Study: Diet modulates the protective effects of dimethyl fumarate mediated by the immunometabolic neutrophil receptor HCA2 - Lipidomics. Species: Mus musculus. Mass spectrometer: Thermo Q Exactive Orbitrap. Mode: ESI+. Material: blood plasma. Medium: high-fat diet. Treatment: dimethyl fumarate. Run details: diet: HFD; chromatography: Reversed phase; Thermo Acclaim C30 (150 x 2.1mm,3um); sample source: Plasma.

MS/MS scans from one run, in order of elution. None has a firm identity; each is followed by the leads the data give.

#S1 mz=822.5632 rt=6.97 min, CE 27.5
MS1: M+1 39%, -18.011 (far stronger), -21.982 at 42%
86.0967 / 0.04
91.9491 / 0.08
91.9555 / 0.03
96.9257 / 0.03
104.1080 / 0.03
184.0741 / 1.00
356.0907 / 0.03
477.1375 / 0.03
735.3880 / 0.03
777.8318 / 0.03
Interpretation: A weak lead: PC 38:6;O, C46H80NO9P, [M+H]+.
Assigned peaks: 184.0741 C5H15NO4P+

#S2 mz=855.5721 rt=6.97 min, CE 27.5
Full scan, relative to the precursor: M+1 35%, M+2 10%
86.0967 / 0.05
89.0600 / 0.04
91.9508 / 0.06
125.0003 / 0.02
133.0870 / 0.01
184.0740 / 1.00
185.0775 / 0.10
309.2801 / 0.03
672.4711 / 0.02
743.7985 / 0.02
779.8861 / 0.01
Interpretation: Best ion formula, uncertain: C50H81NO8P+. The selected precursor is its M+1 isotope peak.

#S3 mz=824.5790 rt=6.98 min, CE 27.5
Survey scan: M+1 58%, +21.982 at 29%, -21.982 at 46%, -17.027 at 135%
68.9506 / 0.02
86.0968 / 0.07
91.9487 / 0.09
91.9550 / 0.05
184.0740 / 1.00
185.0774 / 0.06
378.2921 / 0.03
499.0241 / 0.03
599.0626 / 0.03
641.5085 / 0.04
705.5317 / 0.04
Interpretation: Best ion formula, uncertain: C44H84NNaO9P+. Another ion of the same compound would help confirm this.
Assigned peaks: 86.0968 C5H12N+

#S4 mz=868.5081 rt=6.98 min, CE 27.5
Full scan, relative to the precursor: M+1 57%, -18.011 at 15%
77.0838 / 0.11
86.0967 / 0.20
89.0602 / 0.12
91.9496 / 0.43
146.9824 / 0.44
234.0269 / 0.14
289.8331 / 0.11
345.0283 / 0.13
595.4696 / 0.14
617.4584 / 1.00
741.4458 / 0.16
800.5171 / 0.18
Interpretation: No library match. Formula: undetermined. By mass alone: 89.0602 C4H9O2+, 86.0967 C5H12N+. Possible markers: 86.0967 (leucine or isoleucine immonium).

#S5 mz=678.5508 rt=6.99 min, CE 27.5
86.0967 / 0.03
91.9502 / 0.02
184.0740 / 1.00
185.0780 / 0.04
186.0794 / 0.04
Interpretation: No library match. Formula candidates: C36H77N3O6P+, score 0.14. The spectrum may be mixed.

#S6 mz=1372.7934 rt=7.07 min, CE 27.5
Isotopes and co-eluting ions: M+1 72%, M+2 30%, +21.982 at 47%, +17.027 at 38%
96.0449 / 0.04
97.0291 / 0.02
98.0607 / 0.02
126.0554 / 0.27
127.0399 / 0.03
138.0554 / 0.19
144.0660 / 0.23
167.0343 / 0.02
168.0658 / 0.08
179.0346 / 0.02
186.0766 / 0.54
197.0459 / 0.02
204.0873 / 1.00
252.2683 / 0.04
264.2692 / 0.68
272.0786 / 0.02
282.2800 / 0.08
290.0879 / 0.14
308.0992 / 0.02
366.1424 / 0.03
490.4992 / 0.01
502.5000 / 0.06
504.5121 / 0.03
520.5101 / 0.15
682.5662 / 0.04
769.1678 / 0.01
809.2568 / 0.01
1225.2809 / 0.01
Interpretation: Tentatively CCCCCCCCCCCCCC=CC(O)C(COC1OC(CO)C(OC2OC(CO)C(OC3OC(CO)C(O)C(O)C3NC(C)=O)C(OC3(C(=O)O)CC(O)C(NC(=O)CO)C(C(O)C(O)CO)O3)C2O)C(O)C1O)NC(=O)CCCCCCCCCCCCCCC or a related isomer (C65H117N3O27, [M+H]+).
Chance of each structure for C65H117N3O27 [M+H]+: 38% CCCCCCCCCCCCCC=CC(O)C(COC1OC(CO)C(OC2OC(CO)C(OC3OC(CO)C(O)C(O)C3NC(C)=O)C(OC3(C(=O)O)CC(O)C(NC(=O)CO)C(C(O)C(O)CO)O3)C2O)C(O)C1O)NC(=O)CCCCCCCCCCCCCCC | 62% not listed
Assigned peaks: 502.5000 C34H64NO+ | 290.0879 C11H16NO8+ | 282.2800 C18H36NO+ | 264.2692 C18H34N+ | 252.2683 C17H34N+ | 204.0873 C8H14NO5+ | 186.0766 C8H12NO4+ | 168.0658 C8H10NO3+ | 144.0660 C6H10NO3+ | 138.0554 C7H8NO2+ | 126.0554 C6H8NO2+

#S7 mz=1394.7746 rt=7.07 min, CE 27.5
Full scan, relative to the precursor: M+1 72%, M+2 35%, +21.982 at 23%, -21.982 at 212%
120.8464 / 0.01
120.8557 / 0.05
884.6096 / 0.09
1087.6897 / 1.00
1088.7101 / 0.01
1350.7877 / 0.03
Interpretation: Tentatively CCCCCCCCCCCCCC=CC(O)C(COC1OC(CO)C(OC2OC(CO)C(OC3OC(CO)C(O)C(O)C3NC(C)=O)C(OC3(C(=O)O)CC(O)C(NC(=O)CO)C(C(O)C(O)CO)O3)C2O)C(O)C1O)NC(=O)CCCCCCCCCCCCCCC or a related isomer (C65H117N3O27, [M+Na]+).
Chance of each structure for C65H117N3O27 [M+Na]+: 30% CCCCCCCCCCCCCC=CC(O)C(COC1OC(CO)C(OC2OC(CO)C(OC3OC(CO)C(O)C(O)C3NC(C)=O)C(OC3(C(=O)O)CC(O)C(NC(=O)CO)C(C(O)C(O)CO)O3)C2O)C(O)C1O)NC(=O)CCCCCCCCCCCCCCC | 70% not listed

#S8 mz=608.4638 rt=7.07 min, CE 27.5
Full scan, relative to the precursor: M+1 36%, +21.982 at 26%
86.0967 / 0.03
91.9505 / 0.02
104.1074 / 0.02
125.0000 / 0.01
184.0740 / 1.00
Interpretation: Ion C32H67NO7P+, likely [M+H]+ of C32H66NO7P; structure open.
Assigned peaks: 184.0740 C5H15NO4P+

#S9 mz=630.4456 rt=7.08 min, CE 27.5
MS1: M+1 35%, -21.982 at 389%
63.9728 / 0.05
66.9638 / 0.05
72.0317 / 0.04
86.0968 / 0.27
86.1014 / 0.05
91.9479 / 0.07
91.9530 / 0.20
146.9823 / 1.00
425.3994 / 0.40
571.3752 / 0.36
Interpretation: Ion C32H66NNaO7P+, likely [M+Na]+ of C32H66NO7P; structure open. Likely class: Glycerophospholipids.
Assigned peaks: 571.3752 C29H57NaO7P+ (C3H9N lost) | 425.3994 C27H53O3+ | 146.9823 C2H5NaO4P+ | 86.0968 C5H12N+

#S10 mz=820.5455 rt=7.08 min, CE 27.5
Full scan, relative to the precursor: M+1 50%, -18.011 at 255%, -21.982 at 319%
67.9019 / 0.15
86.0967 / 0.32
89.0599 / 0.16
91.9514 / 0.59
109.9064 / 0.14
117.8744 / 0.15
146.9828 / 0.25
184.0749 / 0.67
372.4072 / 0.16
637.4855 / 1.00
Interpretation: Probably PC 36:4;O, C44H80NO9P, as [M+Na]+. Another ion of the same compound would help confirm this.
Assigned peaks: 146.9828 C2H5NaO4P+ | 86.0967 C5H12N+

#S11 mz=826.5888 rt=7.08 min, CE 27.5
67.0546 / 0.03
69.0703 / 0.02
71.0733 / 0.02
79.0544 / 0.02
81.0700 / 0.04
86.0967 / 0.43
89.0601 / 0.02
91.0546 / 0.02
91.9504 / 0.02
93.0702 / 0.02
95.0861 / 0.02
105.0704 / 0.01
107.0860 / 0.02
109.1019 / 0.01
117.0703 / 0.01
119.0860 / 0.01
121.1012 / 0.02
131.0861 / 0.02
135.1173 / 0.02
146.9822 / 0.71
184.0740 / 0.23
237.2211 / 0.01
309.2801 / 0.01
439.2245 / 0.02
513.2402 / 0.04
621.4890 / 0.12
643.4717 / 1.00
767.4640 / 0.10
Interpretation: Probably PC 38:4;O, C46H84NO9P, as [M+H]+. The spectrum may be mixed.
Assigned peaks: 643.4717 C36H68O7P+ | 621.4890 C34H70O7P+ | 184.0740 C5H15NO4P+ | 86.0967 C5H12N+ | 81.0700 C6H9+

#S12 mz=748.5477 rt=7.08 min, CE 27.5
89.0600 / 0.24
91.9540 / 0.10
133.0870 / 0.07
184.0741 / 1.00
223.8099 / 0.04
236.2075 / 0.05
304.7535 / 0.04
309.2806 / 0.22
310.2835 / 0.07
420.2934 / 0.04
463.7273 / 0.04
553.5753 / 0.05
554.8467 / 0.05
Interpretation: Ion C40H79NO9P+, likely [M+H]+ of C40H78NO9P; structure open. The spectrum may be mixed.
Assigned peaks: 309.2806 C20H37O2+ | 184.0741 C5H15NO4P+

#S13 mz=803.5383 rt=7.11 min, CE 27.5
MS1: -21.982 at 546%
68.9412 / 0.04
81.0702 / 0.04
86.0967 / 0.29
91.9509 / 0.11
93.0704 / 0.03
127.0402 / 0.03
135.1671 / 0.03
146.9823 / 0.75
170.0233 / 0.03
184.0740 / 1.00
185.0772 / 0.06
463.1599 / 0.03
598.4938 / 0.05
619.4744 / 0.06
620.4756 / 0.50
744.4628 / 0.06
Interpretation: Ion formula C44H78NNaO8P+; adduct and structure open. Likely class: Glycerophospholipids. The selected precursor is its M+1 isotope peak.

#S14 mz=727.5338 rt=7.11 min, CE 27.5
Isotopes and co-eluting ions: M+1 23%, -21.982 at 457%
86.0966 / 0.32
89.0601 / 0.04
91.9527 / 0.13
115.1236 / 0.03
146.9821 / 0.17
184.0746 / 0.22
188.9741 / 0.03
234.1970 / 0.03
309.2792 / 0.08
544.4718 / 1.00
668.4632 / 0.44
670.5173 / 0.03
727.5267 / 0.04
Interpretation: Probably SM 33:1;O3, C38H77N2O7P, as [M+Na]+.
Assigned peaks: 668.4632 C35H68NNaO7P+ (C3H9N lost) | 146.9821 C2H5NaO4P+ | 86.0966 C5H12N+

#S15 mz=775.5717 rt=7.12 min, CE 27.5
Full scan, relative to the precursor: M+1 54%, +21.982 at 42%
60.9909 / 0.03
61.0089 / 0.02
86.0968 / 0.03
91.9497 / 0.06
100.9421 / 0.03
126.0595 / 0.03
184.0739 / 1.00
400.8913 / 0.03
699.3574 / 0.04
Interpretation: Ion C45H80N2O6P+, likely [M+H]+ of C45H79N2O6P; structure open. A better scan would help confirm this.
Assigned peaks: 184.0739 C5H15NO4P+

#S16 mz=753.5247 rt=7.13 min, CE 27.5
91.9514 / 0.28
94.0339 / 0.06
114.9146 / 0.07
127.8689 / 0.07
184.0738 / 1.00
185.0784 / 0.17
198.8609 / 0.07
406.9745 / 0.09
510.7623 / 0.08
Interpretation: Best ion formula, uncertain: C40H76NNaO8P+. Likely class: Glycerophospholipids. The selected precursor is its M+1 isotope peak.

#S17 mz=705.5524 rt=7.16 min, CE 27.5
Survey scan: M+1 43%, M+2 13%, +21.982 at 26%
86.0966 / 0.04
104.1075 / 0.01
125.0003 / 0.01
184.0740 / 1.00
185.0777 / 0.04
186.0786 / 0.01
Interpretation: Ion C38H78N2O7P+, likely [M+H]+ of C38H77N2O7P; structure open.
Assigned peaks: 184.0740 C5H15NO4P+

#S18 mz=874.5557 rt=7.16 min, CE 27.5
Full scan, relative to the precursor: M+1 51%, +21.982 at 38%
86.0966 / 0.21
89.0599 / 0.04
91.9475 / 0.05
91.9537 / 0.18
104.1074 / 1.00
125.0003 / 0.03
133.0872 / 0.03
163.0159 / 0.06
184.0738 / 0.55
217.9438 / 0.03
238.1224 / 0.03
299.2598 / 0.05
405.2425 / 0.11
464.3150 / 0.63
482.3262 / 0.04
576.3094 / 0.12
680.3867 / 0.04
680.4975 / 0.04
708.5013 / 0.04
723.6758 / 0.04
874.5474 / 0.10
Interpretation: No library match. Formula: undetermined. By mass alone: 104.1074 C5H14NO+, 86.0966 C5H12N+. Possible markers: 104.1074 (choline).

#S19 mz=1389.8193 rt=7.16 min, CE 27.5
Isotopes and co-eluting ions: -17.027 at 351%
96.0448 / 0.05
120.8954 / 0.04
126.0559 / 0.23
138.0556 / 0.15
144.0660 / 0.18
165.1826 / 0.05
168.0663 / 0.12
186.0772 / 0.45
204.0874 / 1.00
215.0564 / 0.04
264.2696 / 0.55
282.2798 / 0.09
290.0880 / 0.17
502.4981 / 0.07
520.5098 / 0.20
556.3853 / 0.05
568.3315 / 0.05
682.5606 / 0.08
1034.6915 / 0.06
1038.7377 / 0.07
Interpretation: Tentatively CCCCCCCCCCCCCC=CC(O)C(COC1OC(CO)C(OC2OC(CO)C(OC3OC(CO)C(O)C(O)C3NC(C)=O)C(OC3(C(=O)O)CC(O)C(NC(=O)CO)C(C(O)C(O)CO)O3)C2O)C(O)C1O)NC(=O)CCCCCCCCCCCCCCC or a related isomer (C65H117N3O27, [M+NH4]+).
Chance of each structure for C65H117N3O27 [M+NH4]+: 17% CCCCCCCCCCCCCC=CC(O)C(COC1OC(CO)C(OC2OC(CO)C(OC3OC(CO)C(O)C(O)C3NC(C)=O)C(OC3(C(=O)O)CC(O)C(NC(=O)CO)C(C(O)C(O)CO)O3)C2O)C(O)C1O)NC(=O)CCCCCCCCCCCCCCC | 83% not listed
Assigned peaks: 290.0880 C11H16NO8+ | 282.2798 C18H36NO+ | 264.2696 C18H34N+ | 204.0874 C8H14NO5+ | 186.0772 C8H12NO4+ | 168.0663 C8H10NO3+ | 144.0660 C6H10NO3+ | 138.0556 C7H8NO2+ | 126.0559 C6H8NO2+ | 96.0448 C5H6NO+
